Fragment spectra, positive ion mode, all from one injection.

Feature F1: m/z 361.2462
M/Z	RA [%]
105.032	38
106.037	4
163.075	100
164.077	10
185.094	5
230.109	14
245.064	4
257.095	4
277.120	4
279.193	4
Tentative composition C21H33N2O3+. This scan alone may not settle the call. It comes off at 1.4 min.
Peak formulas, by exact mass: 105.032 C7H5O+ | 163.075 C10H11O2+ | 185.094 C13H13O+ | 279.193 C17H27O3+ (C4H6N2 lost)

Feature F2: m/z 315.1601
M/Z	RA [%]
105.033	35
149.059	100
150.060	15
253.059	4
Tentative composition C19H23O4+. This scan alone may not settle the call. It comes off at 1.5 min.
Ranked candidates for C19H22O4 [M+H]+: 0.09 2-(4-butoxyphenoxy)ethyl benzoate, CCCCOc1ccc(OCCOC(=O)c2ccccc2)cc1 | 0.03 2-[1-(4-ethylphenoxy)ethoxy]ethyl benzoate, CCc1ccc(OC(C)OCCOC(=O)c2ccccc2)cc1 | 0.03 2-[2-(1-phenylethoxy)ethoxy]ethyl benzoate, CC(OCCOCCOC(=O)c1ccccc1)c1ccccc1 | 0.85 none of these
Peak formulas, by exact mass: 105.033 C7H5O+ | 149.059 C9H9O2+

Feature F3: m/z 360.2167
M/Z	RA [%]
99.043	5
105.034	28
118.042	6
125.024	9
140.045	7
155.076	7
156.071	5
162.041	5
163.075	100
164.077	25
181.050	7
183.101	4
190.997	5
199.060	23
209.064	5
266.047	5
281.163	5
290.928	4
Tentative composition C21H30NO4+. It comes off at 1.6 min.
Peak formulas, by exact mass: 99.043 C5H7O2+ | 105.034 C7H5O+ | 125.024 C6H5O3+ | 163.075 C10H11O2+ | 181.050 C9H9O4+ | 183.101 C10H15O3+

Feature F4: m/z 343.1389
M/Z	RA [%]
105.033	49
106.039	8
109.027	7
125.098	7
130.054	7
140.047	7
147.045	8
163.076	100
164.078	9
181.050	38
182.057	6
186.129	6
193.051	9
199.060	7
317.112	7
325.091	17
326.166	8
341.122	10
Tentative composition C16H23O8+. Another ion of the same compound would help confirm this. It comes off at 2.1 min.
Peak formulas, by exact mass: 105.033 C7H5O+ | 109.027 C6H5O2+ | 163.076 C10H11O2+ | 181.050 C9H9O4+ | 199.060 C9H11O5+

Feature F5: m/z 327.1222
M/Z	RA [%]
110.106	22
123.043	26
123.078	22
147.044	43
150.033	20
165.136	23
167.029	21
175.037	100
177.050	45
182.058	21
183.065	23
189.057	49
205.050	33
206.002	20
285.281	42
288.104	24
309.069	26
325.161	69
Tentative composition C19H19O5+. This scan alone may not settle the call. It comes off at 2.6 min.

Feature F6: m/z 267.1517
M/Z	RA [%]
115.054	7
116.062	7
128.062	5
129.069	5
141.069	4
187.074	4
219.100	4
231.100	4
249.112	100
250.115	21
Reads as metal adduct ion. It comes off at 2.7 min.

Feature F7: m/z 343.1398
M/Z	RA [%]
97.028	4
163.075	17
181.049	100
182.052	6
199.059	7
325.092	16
Tentative composition C17H19N4O4+. This scan alone may not settle the call. It comes off at 2.8 min.
Peak formulas, by exact mass: 97.028 C5H5O2+ | 163.075 C10H11O2+ | 199.059 C10H7N4O+

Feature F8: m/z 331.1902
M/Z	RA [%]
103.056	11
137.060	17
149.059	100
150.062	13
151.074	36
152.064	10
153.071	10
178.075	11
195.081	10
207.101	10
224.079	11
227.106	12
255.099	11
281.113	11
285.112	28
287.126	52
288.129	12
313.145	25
Tentative composition C20H27O4+. It comes off at 2.8 min.
Peak formulas, by exact mass: 137.060 C8H9O2+ | 149.059 C9H9O2+ | 151.074 C9H11O2+ | 207.101 C12H15O3+ | 227.106 C15H15O2+ | 287.126 C17H19O4+ (C3H8 lost)

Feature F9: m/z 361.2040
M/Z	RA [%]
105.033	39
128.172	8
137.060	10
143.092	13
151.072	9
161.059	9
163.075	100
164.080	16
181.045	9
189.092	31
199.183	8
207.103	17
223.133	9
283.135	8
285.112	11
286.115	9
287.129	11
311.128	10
Tentative composition C21H29O5+. This scan alone may not settle the call. It comes off at 2.9 min.
Peak formulas, by exact mass: 105.033 C7H5O+ | 137.060 C8H9O2+ | 161.059 C10H9O2+ | 163.075 C10H11O2+ | 189.092 C12H13O2+ | 207.103 C12H15O3+ | 223.133 C13H19O3+ | 283.135 C18H19O3+ (C3H10O2 lost) | 287.129 C17H19O4+ (C4H10O lost)

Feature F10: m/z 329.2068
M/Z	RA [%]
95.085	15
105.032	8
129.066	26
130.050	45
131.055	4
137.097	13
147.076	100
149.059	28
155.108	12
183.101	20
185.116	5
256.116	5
Likely formula C16H28N2O5 ([M+H]+, ion C16H29N2O5+). Likely class: Carboxylic acids and derivatives. It comes off at 3.0 min.
Peak formulas, by exact mass: 95.085 C7H11+ | 105.032 C7H5O+ | 129.066 C5H9N2O2+ | 130.050 C5H8NO3+ | 137.097 C9H13O+ | 147.076 C5H11N2O3+ | 149.059 C9H9O2+ | 183.101 C10H15O3+ | 185.116 C10H17O3+ | 256.116 C12H18NO5+ (C4H11N lost)

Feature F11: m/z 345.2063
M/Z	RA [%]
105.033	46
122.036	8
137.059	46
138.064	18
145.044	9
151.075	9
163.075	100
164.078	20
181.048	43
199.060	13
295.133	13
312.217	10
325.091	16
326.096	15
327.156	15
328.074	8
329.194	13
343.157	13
Tentative composition C21H29O4+. It comes off at 3.2 min.
Peak formulas, by exact mass: 105.033 C7H5O+ | 137.059 C8H9O2+ | 151.075 C9H11O2+ | 163.075 C10H11O2+ | 181.048 C9H9O4+

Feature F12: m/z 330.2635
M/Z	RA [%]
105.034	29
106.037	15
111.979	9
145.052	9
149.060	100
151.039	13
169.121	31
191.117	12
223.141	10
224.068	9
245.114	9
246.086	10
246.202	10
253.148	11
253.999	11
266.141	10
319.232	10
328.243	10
Tentative composition C18H36NO4+. This scan alone may not settle the call. It comes off at 3.3 min.
Peak formulas, by exact mass: 105.034 C7H5O+ | 149.060 C9H9O2+ | 169.121 C10H17O2+

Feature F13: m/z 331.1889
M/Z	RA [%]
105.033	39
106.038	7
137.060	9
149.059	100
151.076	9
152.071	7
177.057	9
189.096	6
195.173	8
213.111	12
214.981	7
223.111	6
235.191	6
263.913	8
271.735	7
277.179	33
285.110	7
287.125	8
Tentative composition C20H27O4+. This scan alone may not settle the call. It comes off at 3.4 min.
Peak formulas, by exact mass: 105.033 C7H5O+ | 137.060 C8H9O2+ | 149.059 C9H9O2+ | 151.076 C9H11O2+ | 195.173 C13H23O+ | 213.111 C11H17O4+ | 277.179 C17H25O3+ (C3H2O lost) | 287.125 C17H19O4+ (C3H8 lost)

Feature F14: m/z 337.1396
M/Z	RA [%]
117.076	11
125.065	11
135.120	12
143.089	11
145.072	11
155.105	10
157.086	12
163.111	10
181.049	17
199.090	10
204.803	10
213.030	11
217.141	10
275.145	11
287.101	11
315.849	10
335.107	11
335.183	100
Tentative composition C19H22NaO4+. Another ion of the same compound would help confirm this. It comes off at 3.4 min.

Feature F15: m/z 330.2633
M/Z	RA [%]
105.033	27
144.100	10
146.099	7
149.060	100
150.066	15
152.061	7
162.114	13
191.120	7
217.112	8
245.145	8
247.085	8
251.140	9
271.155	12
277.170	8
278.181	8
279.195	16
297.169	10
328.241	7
Tentative composition C18H36NO4+. This scan alone may not settle the call. It comes off at 3.7 min.
Peak formulas, by exact mass: 105.033 C7H5O+ | 144.100 C7H14NO2+ | 149.060 C9H9O2+

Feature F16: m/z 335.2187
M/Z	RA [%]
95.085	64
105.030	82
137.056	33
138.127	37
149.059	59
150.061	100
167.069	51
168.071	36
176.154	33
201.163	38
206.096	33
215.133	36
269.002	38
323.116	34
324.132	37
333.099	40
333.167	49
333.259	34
Tentative composition C20H31O4+. This scan alone may not settle the call. It comes off at 3.8 min.

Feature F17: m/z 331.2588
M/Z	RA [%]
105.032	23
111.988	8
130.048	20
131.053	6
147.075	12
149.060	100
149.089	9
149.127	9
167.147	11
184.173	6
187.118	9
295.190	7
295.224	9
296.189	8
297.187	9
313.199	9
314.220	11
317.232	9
Tentative composition C20H36NaO2+. Another ion of the same compound would help confirm this. It comes off at 4.0 min.

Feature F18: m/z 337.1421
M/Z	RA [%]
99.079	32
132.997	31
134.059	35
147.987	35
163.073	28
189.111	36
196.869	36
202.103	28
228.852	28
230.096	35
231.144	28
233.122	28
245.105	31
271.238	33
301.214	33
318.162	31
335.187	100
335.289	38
Tentative composition C19H22NaO4+. Another ion of the same compound would help confirm this. It comes off at 4.4 min.

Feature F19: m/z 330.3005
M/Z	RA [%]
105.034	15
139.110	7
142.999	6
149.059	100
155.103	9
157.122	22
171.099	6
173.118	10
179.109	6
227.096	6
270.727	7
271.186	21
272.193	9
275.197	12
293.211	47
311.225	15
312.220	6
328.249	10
Tentative composition C19H40NO3+. It comes off at 4.4 min.

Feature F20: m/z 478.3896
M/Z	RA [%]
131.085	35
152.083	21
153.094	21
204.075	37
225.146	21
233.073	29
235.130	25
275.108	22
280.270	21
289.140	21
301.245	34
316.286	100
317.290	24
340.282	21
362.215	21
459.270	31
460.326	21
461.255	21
Tentative composition C29H52NO4+. It comes off at 4.6 min.

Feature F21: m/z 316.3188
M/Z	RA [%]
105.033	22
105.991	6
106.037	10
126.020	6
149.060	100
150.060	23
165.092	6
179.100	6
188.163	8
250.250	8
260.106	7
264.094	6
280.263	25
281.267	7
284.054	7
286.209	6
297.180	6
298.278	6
Tentative composition C19H42NO2+. This scan alone may not settle the call. It comes off at 4.7 min.

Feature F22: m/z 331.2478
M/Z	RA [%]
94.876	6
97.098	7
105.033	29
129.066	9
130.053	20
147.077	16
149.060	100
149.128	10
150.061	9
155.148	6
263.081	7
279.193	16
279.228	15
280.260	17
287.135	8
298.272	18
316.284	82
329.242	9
Tentative composition C18H35O5+. This scan alone may not settle the call. Some main peaks are unassigned, so the spectrum may be mixed. It comes off at 4.7 min.

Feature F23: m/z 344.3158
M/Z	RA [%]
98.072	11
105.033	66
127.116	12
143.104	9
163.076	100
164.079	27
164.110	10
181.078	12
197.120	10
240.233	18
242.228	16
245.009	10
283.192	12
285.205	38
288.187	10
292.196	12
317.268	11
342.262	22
Tentative composition C20H42NO3+. This scan alone may not settle the call. It comes off at 4.7 min.

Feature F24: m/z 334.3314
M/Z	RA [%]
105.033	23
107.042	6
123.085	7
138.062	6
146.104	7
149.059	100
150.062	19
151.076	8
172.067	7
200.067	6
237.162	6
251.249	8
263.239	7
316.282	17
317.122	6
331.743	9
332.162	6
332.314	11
Tentative composition C19H44NO3+. Another ion of the same compound would help confirm this. It comes off at 4.7 min.

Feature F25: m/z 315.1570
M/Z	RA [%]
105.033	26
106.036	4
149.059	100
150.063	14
Tentative composition C19H23O4+. It comes off at 5.3 min.
Peak formulas, by exact mass: 105.033 C7H5O+ | 149.059 C9H9O2+

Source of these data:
Organism: Homo sapiens
Instrument: maXis
Preparation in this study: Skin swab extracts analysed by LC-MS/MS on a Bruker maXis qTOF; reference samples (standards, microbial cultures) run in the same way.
Material: skin swab
Dataset: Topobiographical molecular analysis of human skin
